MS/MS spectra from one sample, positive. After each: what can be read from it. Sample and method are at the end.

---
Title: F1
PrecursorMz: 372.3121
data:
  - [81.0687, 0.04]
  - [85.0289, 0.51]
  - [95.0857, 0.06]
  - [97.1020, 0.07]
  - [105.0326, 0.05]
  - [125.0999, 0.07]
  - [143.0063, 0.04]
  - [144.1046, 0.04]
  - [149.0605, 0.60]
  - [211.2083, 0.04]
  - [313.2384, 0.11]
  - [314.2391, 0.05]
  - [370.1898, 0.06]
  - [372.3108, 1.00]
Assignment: Best ion formula, uncertain: C21H42NO4+. Likely class: Fatty Acyls. Confidence 0.88. It comes off at 290 s.
Annotated peaks: 372.3108 precursor; 313.2384 C18H33O4+; 149.0605 C9H9O2+; 97.1020 C7H13+; 95.0857 C7H11+; 85.0289 C4H5O2+

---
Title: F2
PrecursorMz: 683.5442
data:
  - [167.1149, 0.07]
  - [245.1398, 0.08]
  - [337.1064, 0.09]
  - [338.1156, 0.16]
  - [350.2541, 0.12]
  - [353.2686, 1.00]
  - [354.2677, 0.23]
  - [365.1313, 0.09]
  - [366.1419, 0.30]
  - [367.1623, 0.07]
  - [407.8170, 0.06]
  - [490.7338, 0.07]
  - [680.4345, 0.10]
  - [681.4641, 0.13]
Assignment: The ion is C38H76NaO8+. A better scan would help confirm this. Confidence 0.94. It comes off at 405 s.
Annotated peaks: 353.2686 C21H37O4+; 245.1398 C12H21O5+

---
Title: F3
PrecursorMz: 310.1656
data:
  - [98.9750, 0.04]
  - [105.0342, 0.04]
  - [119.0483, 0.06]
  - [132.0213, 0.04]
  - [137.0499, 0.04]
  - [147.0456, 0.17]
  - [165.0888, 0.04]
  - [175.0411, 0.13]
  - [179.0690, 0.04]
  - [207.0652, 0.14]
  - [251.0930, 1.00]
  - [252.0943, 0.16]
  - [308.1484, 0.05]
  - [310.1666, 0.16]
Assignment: Best ion formula, uncertain: C16H24NO5+. This spectrum alone may not be enough to confirm it. It comes off at 166 s.

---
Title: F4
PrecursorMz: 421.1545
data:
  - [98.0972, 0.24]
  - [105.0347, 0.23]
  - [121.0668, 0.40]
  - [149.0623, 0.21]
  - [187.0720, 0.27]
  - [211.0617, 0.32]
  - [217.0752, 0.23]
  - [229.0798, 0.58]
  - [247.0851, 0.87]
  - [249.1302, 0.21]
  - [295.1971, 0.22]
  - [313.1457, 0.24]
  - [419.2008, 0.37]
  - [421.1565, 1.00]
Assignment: Low-mass fragments fit 98.0972 C6H12N+. Formula: undetermined. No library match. It comes off at 191 s.

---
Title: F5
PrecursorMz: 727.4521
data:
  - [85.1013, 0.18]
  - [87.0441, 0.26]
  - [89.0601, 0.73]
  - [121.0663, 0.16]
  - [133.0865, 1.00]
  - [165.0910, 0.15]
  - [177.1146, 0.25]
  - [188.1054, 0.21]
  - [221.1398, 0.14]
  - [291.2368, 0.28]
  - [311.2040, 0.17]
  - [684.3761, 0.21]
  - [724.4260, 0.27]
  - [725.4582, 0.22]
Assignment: Low-mass fragments fit 133.0865 C6H13O3+, 89.0601 C4H9O2+, 87.0441 C4H7O2+, 85.1013 C6H13+. Commonly read as 133.0865 (polyethylene glycol unit), 89.0601 (polyethylene glycol unit), though other structures fit. Formula: undetermined. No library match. It comes off at 338 s.

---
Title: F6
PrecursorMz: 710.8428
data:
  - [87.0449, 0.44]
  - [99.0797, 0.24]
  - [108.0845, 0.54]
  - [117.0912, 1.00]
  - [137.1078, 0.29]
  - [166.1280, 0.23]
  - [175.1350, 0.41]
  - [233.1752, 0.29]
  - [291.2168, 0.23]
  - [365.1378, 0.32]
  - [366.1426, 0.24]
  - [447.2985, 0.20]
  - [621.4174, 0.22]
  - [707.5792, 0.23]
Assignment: Low-mass fragments fit 137.1078 C8H13N2+, 117.0912 C6H13O2+. Formula: undetermined. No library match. It comes off at 588 s.

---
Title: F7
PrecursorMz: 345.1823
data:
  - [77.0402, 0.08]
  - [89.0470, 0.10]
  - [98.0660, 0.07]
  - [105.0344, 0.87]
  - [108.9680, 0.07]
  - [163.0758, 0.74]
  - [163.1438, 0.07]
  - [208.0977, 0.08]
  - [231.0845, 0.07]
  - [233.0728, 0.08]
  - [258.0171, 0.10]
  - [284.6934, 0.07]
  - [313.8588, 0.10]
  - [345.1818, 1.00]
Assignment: Likely formula C19H24N2O4 ([M+H]+, ion C19H25N2O4+). A better scan would help confirm this. Confidence 0.78. It comes off at 313 s.
Annotated peaks: 345.1818 precursor; 208.0977 C11H14NO3+; 163.1438 C7H19N2O2+; 163.0758 C10H11O2+; 105.0344 C7H5O+

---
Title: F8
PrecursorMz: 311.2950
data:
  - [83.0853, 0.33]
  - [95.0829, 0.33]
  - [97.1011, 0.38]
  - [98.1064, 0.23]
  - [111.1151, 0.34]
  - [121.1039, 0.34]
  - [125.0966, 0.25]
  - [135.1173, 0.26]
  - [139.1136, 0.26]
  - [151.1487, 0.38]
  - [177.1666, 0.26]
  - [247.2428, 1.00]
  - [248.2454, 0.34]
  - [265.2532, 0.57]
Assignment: Likely formula C20H38O2 ([M+H]+, ion C20H39O2+). It comes off at 553 s.

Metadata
Organism or sample type: Homo sapiens
MS platform: maXis
Preparation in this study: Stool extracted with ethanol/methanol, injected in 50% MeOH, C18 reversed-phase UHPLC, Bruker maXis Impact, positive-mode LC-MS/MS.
Extract: ethanol extraction
Material: stool
Recent antibiotic use: <1 month
Dataset: CMI - UVA Fecal Metabolomics 10.11.2018
Keywords: CMI, GNPS, Fecal, Metabolomics
